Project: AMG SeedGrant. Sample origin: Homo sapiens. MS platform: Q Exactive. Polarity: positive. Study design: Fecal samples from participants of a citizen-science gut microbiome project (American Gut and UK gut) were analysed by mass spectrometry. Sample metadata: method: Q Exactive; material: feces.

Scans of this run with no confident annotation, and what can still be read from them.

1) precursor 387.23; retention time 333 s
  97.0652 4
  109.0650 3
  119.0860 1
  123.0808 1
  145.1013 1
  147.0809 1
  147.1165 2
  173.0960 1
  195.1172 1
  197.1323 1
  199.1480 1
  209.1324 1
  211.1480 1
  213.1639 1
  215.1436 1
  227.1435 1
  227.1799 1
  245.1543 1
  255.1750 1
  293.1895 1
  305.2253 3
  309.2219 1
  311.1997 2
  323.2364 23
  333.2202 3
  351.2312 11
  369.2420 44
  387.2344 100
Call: By mass alone: 109.0650 C7H9O+, 97.0652 C6H9O+.

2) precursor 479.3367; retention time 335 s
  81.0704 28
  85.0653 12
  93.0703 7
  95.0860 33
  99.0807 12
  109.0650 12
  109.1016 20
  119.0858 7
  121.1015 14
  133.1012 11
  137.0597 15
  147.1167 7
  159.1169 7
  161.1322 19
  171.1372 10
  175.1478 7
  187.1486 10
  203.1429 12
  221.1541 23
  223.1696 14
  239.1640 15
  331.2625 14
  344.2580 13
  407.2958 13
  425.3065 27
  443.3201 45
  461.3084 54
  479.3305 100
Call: By mass alone: 161.1322 C12H17+, 159.1169 C12H15+, 147.1167 C11H15+, 133.1012 C10H13+, 121.1015 C9H13+, 119.0858 C9H11+, 109.1016 C8H13+, 109.0650 C7H9O+, 99.0807 C6H11O+, 95.0860 C7H11+, 93.0703 C7H9+, 85.0653 C5H9O+, 81.0704 C6H9+.

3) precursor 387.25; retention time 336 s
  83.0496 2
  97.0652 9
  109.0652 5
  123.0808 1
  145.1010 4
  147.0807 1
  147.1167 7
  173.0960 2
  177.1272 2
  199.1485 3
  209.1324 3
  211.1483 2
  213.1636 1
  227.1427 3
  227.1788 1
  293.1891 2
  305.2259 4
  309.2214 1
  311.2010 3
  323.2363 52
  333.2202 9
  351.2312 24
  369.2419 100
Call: By mass alone: 147.1167 C11H15+, 97.0652 C6H9O+.
